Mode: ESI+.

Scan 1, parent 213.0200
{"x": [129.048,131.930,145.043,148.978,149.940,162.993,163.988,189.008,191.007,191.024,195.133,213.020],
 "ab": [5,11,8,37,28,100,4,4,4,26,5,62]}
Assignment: Likely metal adduct ion. Confidence 0.63. It comes off at 5.4 min.

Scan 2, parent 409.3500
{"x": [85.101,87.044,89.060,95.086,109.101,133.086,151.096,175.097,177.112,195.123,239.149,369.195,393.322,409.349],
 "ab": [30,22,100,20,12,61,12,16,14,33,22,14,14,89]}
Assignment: Formula: undetermined. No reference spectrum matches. It comes off at 5.4 min.

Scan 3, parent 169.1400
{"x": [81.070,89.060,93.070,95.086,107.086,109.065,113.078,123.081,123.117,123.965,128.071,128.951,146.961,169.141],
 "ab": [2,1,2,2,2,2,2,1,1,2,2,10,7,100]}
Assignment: Losses from the precursor: C4H8 to 113.078. Formula: undetermined. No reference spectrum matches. It comes off at 5.4 min.

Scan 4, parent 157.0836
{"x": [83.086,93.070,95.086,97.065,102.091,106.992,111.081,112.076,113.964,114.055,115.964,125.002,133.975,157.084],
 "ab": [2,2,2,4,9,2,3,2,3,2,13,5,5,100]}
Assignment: Ion formula probably C6H14NaO3+. The call may need more than this one scan. It comes off at 5.4 min.

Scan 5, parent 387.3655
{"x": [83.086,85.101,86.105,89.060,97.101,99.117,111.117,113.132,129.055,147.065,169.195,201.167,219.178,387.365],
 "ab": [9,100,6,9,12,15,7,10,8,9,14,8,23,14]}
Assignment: Formula: undetermined. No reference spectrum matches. It comes off at 5.5 min.

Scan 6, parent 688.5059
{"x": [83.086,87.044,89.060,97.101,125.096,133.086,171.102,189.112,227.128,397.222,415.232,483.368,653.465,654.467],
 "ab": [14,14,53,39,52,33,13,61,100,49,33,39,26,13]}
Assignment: Formula: undetermined. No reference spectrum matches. It comes off at 5.5 min.

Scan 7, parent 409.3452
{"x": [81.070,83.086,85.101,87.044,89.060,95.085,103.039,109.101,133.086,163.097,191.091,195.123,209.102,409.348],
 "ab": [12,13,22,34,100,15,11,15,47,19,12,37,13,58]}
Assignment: Ion formula probably C29H45O+. The call may need more than this one scan. Some main peaks are unassigned, so the spectrum may be mixed. It comes off at 5.5 min.

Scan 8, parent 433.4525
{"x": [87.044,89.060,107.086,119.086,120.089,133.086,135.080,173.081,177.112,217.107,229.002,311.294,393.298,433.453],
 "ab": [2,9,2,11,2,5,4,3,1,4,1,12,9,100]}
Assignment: Formula: undetermined. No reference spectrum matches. It comes off at 5.6 min.

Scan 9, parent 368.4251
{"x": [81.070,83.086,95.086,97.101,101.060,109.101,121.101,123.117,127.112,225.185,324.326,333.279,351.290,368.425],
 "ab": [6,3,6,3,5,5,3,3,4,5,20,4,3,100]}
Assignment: Formula: undetermined. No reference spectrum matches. It comes off at 5.6 min.

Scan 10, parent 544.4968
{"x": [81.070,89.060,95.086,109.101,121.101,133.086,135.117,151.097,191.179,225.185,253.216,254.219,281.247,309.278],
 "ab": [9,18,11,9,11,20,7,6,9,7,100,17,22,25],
 "annotation": ["C6H9+","","C7H11+","C8H13+","C9H13+","","C10H15+","C6H15O4+","C14H23+","C14H25O2+","C16H29O2+","","C18H33O2+",""]}
Assignment: C32H66NO5+; most likely C32H62O5 as [M+NH4]+. No structure assigned. Confidence 0.77. It comes off at 5.7 min.

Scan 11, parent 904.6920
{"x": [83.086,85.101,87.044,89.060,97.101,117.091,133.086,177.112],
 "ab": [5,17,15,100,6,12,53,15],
 "annotation": ["C6H11+","C6H13+","C4H7O2+","C4H9O2+","C7H13+","C6H13O2+","C6H13O3+","C8H17O4+"]}
Assignment: C46H98NO15+; most likely C46H94O15 as [M+NH4]+. No structure assigned. Likely class: Organooxygen compounds. Confidence 0.88. It comes off at 5.7 min.
Chance of each structure for C46H94O15 [M+NH4]+: CCCCCCCCCCCCCCCCCCOCCOCCOCCOCCOCCOCCOCCOCCOCCOCCOCCOCCOCCOCCO 0.48; something else 0.52

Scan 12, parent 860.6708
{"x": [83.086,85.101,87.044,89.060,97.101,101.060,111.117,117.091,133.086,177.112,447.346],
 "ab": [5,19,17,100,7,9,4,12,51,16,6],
 "annotation": ["C6H11+","C6H13+","C4H7O2+","C4H9O2+","C7H13+","C5H9O2+","C8H15+","C6H13O2+","C6H13O3+","C8H17O4+","C28H47O4+"]}
Assignment: Tentatively CCCCCCCCCCCCCCCCCCOCCOCCOCCOCCOCCOCCOCCOCCOCCOCCOCCOCCOCCO or a related isomer (C44H90O14, [M+NH4]+). Likely class: Organooxygen compounds. Confidence 0.60. It comes off at 5.8 min.
Chance of each structure for C44H90O14 [M+NH4]+: CCCCCCCCCCCCCCCCCCOCCOCCOCCOCCOCCOCCOCCOCCOCCOCCOCCOCCOCCO 0.60; something else 0.40

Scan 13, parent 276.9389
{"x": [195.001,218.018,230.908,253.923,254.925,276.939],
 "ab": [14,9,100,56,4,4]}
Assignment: Likely inorganic or metal-containing ion. Confidence 0.80. It comes off at 5.8 min.

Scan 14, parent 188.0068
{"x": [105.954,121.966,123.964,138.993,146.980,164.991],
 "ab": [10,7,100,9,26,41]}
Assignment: Likely inorganic or metal-containing ion. Confidence 0.80. It comes off at 5.8 min.

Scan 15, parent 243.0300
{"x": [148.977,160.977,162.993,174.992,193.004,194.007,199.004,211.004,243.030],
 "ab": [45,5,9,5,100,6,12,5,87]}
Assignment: Likely metal adduct ion. Confidence 0.58. It comes off at 5.8 min.

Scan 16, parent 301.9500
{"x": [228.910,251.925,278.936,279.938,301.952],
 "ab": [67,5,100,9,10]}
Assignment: Likely inorganic or metal-containing ion. Confidence 0.80. It comes off at 5.8 min.

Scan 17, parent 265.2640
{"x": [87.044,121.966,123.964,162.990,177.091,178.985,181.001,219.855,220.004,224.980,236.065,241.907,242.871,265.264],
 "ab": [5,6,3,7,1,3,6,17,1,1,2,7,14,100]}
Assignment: Formula: undetermined. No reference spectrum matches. It comes off at 5.9 min.

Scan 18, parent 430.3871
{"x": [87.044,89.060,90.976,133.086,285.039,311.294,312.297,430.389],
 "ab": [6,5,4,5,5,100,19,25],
 "annotation": ["C4H7O2+","","","","","C20H39O2+","","C25H52NO4+ (precursor)"]}
Assignment: Tentatively bis(2-hydroxyethyl)-methyl-(2-octadecanoyloxyethyl)azanium, CCCCCCCCCCCCCCCCCC(=O)OCC[N+](C)(CCO)CCO or a related isomer (C25H52NO4, [M]+). Confidence 0.51. It comes off at 5.9 min.
Chance of each structure: bis(2-hydroxyethyl)-methyl-(2-octadecanoyloxyethyl)azanium, CCCCCCCCCCCCCCCCCC(=O)OCC[N+](C)(CCO)CCO as [M]+ 0.36; 2-(2-prop-2-enoxyethoxy)ethyl octadecanoate, C=CCOCCOCCOC(=O)CCCCCCCCCCCCCCCCC as [M+NH4]+ 0.04; 2-[2-[2-(methylamino)ethoxy]ethoxy]ethyl octadecanoate, CCCCCCCCCCCCCCCCCC(=O)OCCOCCOCCNC as [M+H]+ 0.03; something else 0.57

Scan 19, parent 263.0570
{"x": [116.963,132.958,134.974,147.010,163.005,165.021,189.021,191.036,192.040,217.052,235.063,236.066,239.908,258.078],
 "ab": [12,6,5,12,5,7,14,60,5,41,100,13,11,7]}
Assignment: Losses from the precursor: CO to 235.063, CH2O2 to 217.052. Candidate ion formulas, none certain: C10H15O6S+ (score 0.69, explains 76%). The first would be C10H14O6S as [M+H]+. Under C10H15O6S+: fragment formulas: 235.063 C9H15O5S+, 217.052 C9H13O4S+, 191.036 C7H11O4S+, 189.021 C7H9O4S+, 165.021 C5H9O4S+, 163.005 C5H7O4S+, 147.010 C5H7O3S+, 134.974 C3H3O4S+, 132.958 C3HO4S+, 116.963 C3HO3S+. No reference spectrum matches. It comes off at 6.0 min.

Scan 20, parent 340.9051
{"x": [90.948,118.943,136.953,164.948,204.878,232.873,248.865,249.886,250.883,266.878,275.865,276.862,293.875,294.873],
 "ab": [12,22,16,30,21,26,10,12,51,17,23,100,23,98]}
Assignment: Likely inorganic or metal-containing ion. Confidence 0.80. It comes off at 6.0 min.

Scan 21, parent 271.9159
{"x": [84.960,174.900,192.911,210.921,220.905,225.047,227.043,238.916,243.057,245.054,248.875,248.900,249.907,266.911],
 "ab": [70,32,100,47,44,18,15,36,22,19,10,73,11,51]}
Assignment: Likely inorganic or metal-containing ion. Confidence 0.80. It comes off at 6.0 min.

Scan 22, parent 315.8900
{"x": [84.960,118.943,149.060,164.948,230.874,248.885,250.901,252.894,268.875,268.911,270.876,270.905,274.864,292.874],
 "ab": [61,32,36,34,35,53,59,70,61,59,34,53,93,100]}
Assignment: Likely inorganic or metal-containing ion. Confidence 0.80. It comes off at 6.0 min.

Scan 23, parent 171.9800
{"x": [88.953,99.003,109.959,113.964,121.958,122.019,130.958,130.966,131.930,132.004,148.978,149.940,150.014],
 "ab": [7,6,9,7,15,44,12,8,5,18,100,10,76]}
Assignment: Likely inorganic or metal-containing ion. Confidence 0.80. It comes off at 6.0 min.

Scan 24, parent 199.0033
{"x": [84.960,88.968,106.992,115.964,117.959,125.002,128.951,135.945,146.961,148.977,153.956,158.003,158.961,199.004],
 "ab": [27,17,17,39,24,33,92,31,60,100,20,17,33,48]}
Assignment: Likely inorganic or metal-containing ion. Confidence 0.80. It comes off at 6.0 min.

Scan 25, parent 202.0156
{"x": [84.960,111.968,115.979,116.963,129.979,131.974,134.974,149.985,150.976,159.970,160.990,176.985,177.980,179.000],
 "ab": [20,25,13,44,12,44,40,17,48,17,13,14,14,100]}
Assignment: Likely inorganic or metal-containing ion. Confidence 0.80. It comes off at 6.0 min.

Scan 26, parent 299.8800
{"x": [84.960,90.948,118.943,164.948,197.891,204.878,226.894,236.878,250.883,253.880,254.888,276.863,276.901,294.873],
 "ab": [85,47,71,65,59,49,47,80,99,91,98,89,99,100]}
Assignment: Likely inorganic or metal-containing ion. Confidence 0.80. It comes off at 6.1 min.

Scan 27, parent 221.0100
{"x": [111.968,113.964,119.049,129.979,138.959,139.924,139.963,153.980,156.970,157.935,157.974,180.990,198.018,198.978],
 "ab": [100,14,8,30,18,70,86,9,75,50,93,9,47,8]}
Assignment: Likely inorganic or metal-containing ion. Confidence 0.80. It comes off at 6.1 min.

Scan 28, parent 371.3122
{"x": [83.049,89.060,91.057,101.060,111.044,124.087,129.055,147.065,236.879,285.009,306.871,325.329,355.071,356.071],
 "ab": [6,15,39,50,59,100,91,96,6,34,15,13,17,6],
 "annotation": ["C5H7O+","","","C5H9O2+","C6H7O2+","","C6H9O3+","C6H11O4+","","","","","",""]}
Assignment: [M+H]+ of C22H42O4; best candidate, uncertain: Di(2-ethylhexyl) adipate, CCCCC(CC)COC(=O)CCCCC(=O)OCC(CC)CCCC. Likely class: Fatty Acyls. This scan alone may not settle the call. Confidence 0.59. It comes off at 6.1 min.
Chance of each structure for C22H42O4 [M+H]+: Di(2-ethylhexyl) adipate, CCCCC(CC)COC(=O)CCCCC(=O)OCC(CC)CCCC 0.59; bis(2,2,4-trimethylpentyl) hexanedioate, CC(C)CC(C)(C)COC(=O)CCCCC(=O)OCC(C)(C)CC(C)C 0.04; Dioctyl adipate, CCCCCCCCOC(=O)CCCCC(=O)OCCCCCCCC 0.03; something else 0.34

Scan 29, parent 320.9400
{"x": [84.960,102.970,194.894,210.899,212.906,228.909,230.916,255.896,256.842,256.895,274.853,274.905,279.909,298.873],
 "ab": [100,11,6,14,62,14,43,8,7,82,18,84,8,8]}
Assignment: Likely inorganic or metal-containing ion. Confidence 0.80. It comes off at 6.1 min.

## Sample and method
Instrument: Q Exactive
Run type: blank
Study: ONR RatStudy
Repository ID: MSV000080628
